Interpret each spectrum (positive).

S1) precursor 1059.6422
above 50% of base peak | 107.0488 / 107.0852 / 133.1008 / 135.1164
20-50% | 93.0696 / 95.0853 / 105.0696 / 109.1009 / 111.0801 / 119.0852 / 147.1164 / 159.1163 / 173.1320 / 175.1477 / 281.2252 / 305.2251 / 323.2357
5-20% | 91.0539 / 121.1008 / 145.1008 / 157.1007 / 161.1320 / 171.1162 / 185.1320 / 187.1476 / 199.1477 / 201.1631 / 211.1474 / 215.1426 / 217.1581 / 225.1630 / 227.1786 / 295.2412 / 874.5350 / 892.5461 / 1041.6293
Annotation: By mass alone: 173.1320 C13H17+, 171.1162 C13H15+, 161.1320 C12H17+, 159.1163 C12H15+, 157.1007 C12H13+, 145.1008 C11H13+, 135.1164 C10H15+, 119.0852 C9H11+, 111.0801 C7H11O+, 109.1009 C8H13+, 107.0852 C8H11+, 107.0488 C7H7O+, 105.0696 C8H9+, 95.0853 C7H11+, 93.0696 C7H9+, 91.0539 C7H7+. Possible markers: 91.0539 (benzyl or tropylium). It comes off at 554 s.

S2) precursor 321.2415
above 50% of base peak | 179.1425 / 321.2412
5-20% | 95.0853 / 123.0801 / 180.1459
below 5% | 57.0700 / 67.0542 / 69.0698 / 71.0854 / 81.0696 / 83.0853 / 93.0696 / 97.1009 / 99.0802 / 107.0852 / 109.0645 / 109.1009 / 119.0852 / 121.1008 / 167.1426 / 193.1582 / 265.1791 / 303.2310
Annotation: A weak lead: FA 20:4;O, C20H32O3, [M+H]+. (p = 0.52). It comes off at 554 s.
Peak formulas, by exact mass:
69.0698: C5H9+
71.0854: C5H11+
81.0696: C6H9+
83.0853: C6H11+
95.0853: C7H11+
109.1009: C8H13+
123.0801: C8H11O+ (C12H22O2 lost)
179.1425: C12H19O+ (C8H14O2 lost)
303.2310: C20H31O2+ (H2O lost)
321.2412: precursor

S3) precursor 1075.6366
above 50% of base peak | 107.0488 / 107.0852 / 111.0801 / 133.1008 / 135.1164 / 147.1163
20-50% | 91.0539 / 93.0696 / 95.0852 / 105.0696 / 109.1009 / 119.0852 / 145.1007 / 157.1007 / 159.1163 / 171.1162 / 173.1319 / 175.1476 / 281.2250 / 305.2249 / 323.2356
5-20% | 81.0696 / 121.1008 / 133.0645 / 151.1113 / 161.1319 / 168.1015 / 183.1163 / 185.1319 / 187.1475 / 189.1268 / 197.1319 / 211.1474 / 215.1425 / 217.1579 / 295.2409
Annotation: By mass alone: 173.1319 C13H17+, 171.1162 C13H15+, 161.1319 C12H17+, 159.1163 C12H15+, 157.1007 C12H13+, 151.1113 C10H15O+, 145.1007 C11H13+, 135.1164 C10H15+, 119.0852 C9H11+, 111.0801 C7H11O+, 109.1009 C8H13+, 107.0852 C8H11+, 107.0488 C7H7O+, 105.0696 C8H9+, 95.0852 C7H11+, 93.0696 C7H9+, 91.0539 C7H7+, 81.0696 C6H9+. Possible markers: 91.0539 (benzyl or tropylium). It comes off at 555 s.

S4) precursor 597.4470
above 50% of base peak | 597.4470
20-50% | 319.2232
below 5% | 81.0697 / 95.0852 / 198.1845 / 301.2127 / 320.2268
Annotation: Best ion formula, uncertain: C36H62NaO5+. (p = 0.64). It comes off at 557 s.
Ranked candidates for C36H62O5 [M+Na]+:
10% CCC=CCC=CCC(O)CCCCCCCCC(=O)OC(CC=CCC=CCC)CCCCCCCCC(=O)O
5% CCC=CCCC(O)CC=CCCCCCCCC(=O)OC(CC=CCCCCCCCC(=O)O)CCC=CCC
85% not listed
Peak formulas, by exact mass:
319.2232: C18H32NaO3+
597.4470: precursor

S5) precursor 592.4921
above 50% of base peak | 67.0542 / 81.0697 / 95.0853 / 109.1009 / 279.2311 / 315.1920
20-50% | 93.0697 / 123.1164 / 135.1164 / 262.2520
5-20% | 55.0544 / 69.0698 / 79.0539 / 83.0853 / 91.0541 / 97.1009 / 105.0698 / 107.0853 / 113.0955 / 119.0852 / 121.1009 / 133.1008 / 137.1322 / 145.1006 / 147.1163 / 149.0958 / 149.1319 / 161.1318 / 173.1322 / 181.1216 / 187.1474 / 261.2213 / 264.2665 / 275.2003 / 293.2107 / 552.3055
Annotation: Composition C36H66NO5+; not identified further. (p = 0.96). It comes off at 557 s.
Peak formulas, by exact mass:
55.0544: C4H7+
67.0542: C5H7+
69.0698: C5H9+
79.0539: C6H7+
81.0697: C6H9+
83.0853: C6H11+
91.0541: C7H7+
93.0697: C7H9+
95.0853: C7H11+
97.1009: C7H13+
105.0698: C8H9+
107.0853: C8H11+
109.1009: C8H13+
113.0955: C7H13O+
119.0852: C9H11+
123.1164: C9H15+
135.1164: C10H15+
137.1322: C10H17+
145.1006: C11H13+
149.0958: C10H13O+
149.1319: C11H17+
161.1318: C12H17+
173.1322: C13H17+
181.1216: C11H17O2+
187.1474: C14H19+
261.2213: C18H29O+
262.2520: C18H32N+
275.2003: C18H27O2+
279.2311: C18H31O2+
293.2107: C18H29O3+

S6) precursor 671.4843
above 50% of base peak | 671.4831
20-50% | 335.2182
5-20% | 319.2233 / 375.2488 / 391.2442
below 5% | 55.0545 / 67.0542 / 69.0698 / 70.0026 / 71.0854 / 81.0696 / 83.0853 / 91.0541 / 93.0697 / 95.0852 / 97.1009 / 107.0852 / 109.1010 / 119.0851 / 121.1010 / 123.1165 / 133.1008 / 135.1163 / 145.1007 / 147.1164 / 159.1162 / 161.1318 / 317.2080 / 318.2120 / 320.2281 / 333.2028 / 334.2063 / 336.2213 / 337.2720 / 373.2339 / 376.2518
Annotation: Best ion formula, uncertain: C39H68NaO7+. It comes off at 557 s.
Peak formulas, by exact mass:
67.0542: C5H7+
69.0698: C5H9+
81.0696: C6H9+
83.0853: C6H11+
93.0697: C7H9+
95.0852: C7H11+
97.1009: C7H13+
107.0852: C8H11+
109.1010: C8H13+
135.1163: C10H15+
317.2080: C18H30NaO3+
319.2233: C18H32NaO3+
333.2028: C18H30NaO4+
335.2182: C18H32NaO4+
337.2720: C21H37O3+
373.2339: C21H34NaO4+
375.2488: C21H36NaO4+
391.2442: C21H36NaO5+
671.4831: precursor

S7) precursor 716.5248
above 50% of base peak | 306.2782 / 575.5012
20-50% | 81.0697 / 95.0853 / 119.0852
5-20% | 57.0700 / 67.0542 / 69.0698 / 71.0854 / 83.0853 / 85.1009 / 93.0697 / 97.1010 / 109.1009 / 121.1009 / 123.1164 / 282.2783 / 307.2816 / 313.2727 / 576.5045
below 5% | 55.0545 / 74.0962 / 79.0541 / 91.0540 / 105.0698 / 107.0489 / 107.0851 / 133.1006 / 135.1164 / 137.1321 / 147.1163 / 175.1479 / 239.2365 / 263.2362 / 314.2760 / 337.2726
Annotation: By mass alone: 123.1164 C9H15+, 119.0852 C9H11+, 109.1009 C8H13+, 97.1010 C7H13+, 95.0853 C7H11+, 93.0697 C7H9+, 85.1009 C6H13+, 83.0853 C6H11+, 81.0697 C6H9+, 71.0854 C5H11+, 69.0698 C5H9+, 67.0542 C5H7+, 57.0700 C4H9+. It comes off at 558 s.

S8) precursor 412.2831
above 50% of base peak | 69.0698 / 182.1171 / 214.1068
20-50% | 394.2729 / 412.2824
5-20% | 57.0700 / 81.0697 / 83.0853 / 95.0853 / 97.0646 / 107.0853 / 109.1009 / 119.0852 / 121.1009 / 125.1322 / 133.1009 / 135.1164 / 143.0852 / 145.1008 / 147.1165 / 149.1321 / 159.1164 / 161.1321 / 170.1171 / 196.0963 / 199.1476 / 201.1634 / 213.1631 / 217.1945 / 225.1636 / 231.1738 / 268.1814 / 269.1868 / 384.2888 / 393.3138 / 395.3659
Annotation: Best ion formula, uncertain: C26H38NO3+. (p = 0.90). It comes off at 558 s.
Peak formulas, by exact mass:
57.0700: C4H9+
69.0698: C5H9+
81.0697: C6H9+
83.0853: C6H11+
95.0853: C7H11+
97.0646: C6H9O+
107.0853: C8H11+
109.1009: C8H13+
119.0852: C9H11+
125.1322: C9H17+
135.1164: C10H15+
143.0852: C11H11+
145.1008: C11H13+
149.1321: C11H17+
159.1164: C12H15+
161.1321: C12H17+
170.1171: C9H16NO2+
182.1171: C10H16NO2+
196.0963: C10H14NO3+
199.1476: C15H19+
201.1634: C15H21+
213.1631: C16H21+ (C10H17NO3 lost)
217.1945: C16H25+ (C10H13NO3 lost)
225.1636: C17H21+ (C9H17NO3 lost)
231.1738: C16H23O+ (C10H15NO2 lost)
268.1814: C19H24O+•
384.2888: C25H38NO2+ (CO lost)
394.2729: C26H36NO2+ (H2O lost)
412.2824: precursor

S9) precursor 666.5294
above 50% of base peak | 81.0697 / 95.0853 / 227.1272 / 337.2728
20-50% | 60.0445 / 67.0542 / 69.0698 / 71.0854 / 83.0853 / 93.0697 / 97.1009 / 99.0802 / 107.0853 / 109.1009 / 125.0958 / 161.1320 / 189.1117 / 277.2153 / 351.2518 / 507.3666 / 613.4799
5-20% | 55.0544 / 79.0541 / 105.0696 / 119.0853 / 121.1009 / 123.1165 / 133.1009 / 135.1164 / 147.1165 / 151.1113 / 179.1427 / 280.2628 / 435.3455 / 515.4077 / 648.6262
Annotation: Tentative formulas, best first: C39H72NO7+ 0.58. Assuming C39H72NO7+: main product ions: 613.4799 C39H65O5+, 507.3666 C30H51O6+, 435.3455 C27H47O4+, 351.2518 C21H35O4+, 337.2728 C21H37O3+, 280.2628 C18H34NO+, 277.2153 C18H29O2+, 227.1272 C12H19O4+, 189.1117 C9H17O4+, 179.1427 C12H19O+, 161.1320 C12H17+, 151.1113 C10H15O+, 135.1164 C10H15+, 125.0958 C8H13O+, 123.1165 C9H15+, 119.0853 C9H11+, 109.1009 C8H13+, 107.0853 C8H11+, 105.0696 C8H9+, 99.0802 C6H11O+, 97.1009 C7H13+, 95.0853 C7H11+, 93.0697 C7H9+, 83.0853 C6H11+, 81.0697 C6H9+, 79.0541 C6H7+, 71.0854 C5H11+, 69.0698 C5H9+, 67.0542 C5H7+, 60.0445 C2H6NO+, 55.0544 C4H7+. It comes off at 559 s.

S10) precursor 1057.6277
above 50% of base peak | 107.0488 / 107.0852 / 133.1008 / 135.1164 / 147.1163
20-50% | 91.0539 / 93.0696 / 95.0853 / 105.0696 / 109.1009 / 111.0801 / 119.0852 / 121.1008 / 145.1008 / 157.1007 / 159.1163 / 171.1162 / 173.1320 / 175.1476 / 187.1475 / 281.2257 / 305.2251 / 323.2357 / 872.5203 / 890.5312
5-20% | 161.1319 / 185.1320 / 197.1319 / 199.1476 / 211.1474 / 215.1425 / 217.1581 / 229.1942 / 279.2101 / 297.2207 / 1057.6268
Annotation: By mass alone: 173.1320 C13H17+, 171.1162 C13H15+, 161.1319 C12H17+, 159.1163 C12H15+, 157.1007 C12H13+, 145.1008 C11H13+, 135.1164 C10H15+, 119.0852 C9H11+, 111.0801 C7H11O+, 109.1009 C8H13+, 107.0852 C8H11+, 107.0488 C7H7O+, 105.0696 C8H9+, 95.0853 C7H11+, 93.0696 C7H9+, 91.0539 C7H7+. Possible markers: 91.0539 (benzyl or tropylium). It comes off at 560 s.

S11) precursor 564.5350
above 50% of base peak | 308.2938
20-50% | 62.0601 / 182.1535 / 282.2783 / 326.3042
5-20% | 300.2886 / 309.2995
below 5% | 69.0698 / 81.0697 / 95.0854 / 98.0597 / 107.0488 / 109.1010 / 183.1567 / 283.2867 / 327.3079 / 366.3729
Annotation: Best ion formula, uncertain: C36H70NO3+. This scan alone may not settle the call. (p = 0.79). It comes off at 562 s.
Ranked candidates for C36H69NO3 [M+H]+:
14% N-hexadecanoyl-N-(2-hydroxyethyl)octadec-9-enamide, CCCCCCCCC=CCCCCCCCC(=O)N(CCO)C(=O)CCCCCCCCCCCCCCC
7% CCCCCCCCC=CCCCCCCCC(=O)NCCOC(=O)CCCCCCCCCCCCCCC (in silico)
5% CCCCCCCCC=CCCCCCCCC(=O)OCCNC(=O)CCCCCCCCCCCCCCC (in silico)
74% not listed
Peak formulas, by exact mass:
62.0601: C2H8NO+
107.0488: C7H7O+
182.1535: C11H20NO+
282.2783: C18H36NO+
300.2886: C18H38NO2+
308.2938: C20H38NO+
326.3042: C20H40NO2+

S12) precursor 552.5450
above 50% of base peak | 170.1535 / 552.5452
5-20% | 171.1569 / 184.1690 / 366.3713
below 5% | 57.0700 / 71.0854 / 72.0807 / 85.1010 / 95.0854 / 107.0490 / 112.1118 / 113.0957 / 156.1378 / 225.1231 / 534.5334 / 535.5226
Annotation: Likely formula C34H69N3O2 ([M+H]+, ion C34H70N3O2+). (p = 0.80). It comes off at 565 s.
Ranked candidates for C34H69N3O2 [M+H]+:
12% CCCCCCCCCCCCCCCCCCCC(=O)NCCCCNCCCNC(=O)CCCCCC (in silico)
88% not listed
Peak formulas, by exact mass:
113.0957: C7H13O+
170.1535: C10H20NO+
184.1690: C11H22NO+
366.3713: C24H48NO+ (C10H22N2O lost)
552.5452: precursor

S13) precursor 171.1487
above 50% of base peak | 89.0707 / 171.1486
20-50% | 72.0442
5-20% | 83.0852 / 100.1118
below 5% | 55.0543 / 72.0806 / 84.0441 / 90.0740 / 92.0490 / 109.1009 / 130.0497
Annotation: Likely formula C9H18N2O ([M+H]+, ion C9H19N2O+). (p = 0.88). It comes off at 566 s.
Ranked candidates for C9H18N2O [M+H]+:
27% 3-Cyclohexyl-1,1-dimethylurea, CN(C)C(=O)NC1CCCCC1
73% not listed
Peak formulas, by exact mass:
55.0543: C4H7+ (C5H12N2O lost)
72.0442: C3H6NO+ (C6H13N lost)
83.0852: C6H11+ (C3H8N2O lost)
89.0707: C3H9N2O+ (C6H10 lost)
100.1118: C6H14N+ (C3H5NO lost)
171.1486: precursor

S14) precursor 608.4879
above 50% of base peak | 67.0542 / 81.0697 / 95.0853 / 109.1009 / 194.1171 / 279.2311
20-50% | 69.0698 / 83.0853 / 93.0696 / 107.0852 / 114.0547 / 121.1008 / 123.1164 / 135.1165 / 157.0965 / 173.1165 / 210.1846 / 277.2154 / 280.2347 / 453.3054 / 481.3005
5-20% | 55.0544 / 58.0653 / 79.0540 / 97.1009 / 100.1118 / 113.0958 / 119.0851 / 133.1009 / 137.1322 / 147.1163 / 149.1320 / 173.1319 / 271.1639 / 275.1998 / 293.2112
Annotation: Best ion formula, uncertain: C36H66NO6+. This scan alone may not settle the call. (p = 0.72). It comes off at 567 s.
Peak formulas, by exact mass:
55.0544: C4H7+
58.0653: C3H8N+
67.0542: C5H7+
69.0698: C5H9+
79.0540: C6H7+
81.0697: C6H9+
83.0853: C6H11+
93.0696: C7H9+
95.0853: C7H11+
97.1009: C7H13+
100.1118: C6H14N+
107.0852: C8H11+
109.1009: C8H13+
113.0958: C7H13O+
114.0547: C5H8NO2+
119.0851: C9H11+
123.1164: C9H15+
135.1165: C10H15+
137.1322: C10H17+
149.1320: C11H17+
173.1165: C9H17O3+
173.1319: C13H17+
194.1171: C11H16NO2+
210.1846: C13H24NO+
275.1998: C18H27O2+
277.2154: C18H29O2+
279.2311: C18H31O2+
293.2112: C18H29O3+

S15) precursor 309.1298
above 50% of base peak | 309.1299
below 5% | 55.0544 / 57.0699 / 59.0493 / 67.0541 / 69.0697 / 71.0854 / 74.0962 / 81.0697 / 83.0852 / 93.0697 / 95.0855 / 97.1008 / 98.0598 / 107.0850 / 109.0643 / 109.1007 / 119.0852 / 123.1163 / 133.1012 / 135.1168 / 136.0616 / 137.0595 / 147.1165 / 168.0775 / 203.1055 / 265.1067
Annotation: Best ion formula, uncertain: C14H22NaO6+. (p = 0.70). It comes off at 575 s.
Peak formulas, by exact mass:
55.0544: C4H7+
57.0699: C4H9+
59.0493: C3H7O+
67.0541: C5H7+
69.0697: C5H9+
71.0854: C5H11+
81.0697: C6H9+
83.0852: C6H11+
93.0697: C7H9+
95.0855: C7H11+
97.1008: C7H13+
107.0850: C8H11+
109.0643: C7H9O+
109.1007: C8H13+
119.0852: C9H11+ (C5H11NaO6 lost)
123.1163: C9H15+ (C5H7NaO6 lost)
135.1168: C10H15+ (C4H7NaO6 lost)
137.0595: C8H9O2+ (C6H13NaO4 lost)
168.0775: C9H12O3+•
203.1055: C13H15O2+ (CH7NaO4 lost)
309.1299: precursor

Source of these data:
Organism: Alternaria
Mass spectrometer: Q Exactive
Run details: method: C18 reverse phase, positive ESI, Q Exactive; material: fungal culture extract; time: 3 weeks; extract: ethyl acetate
Title: Chemical and Genetic Fungal Diversity
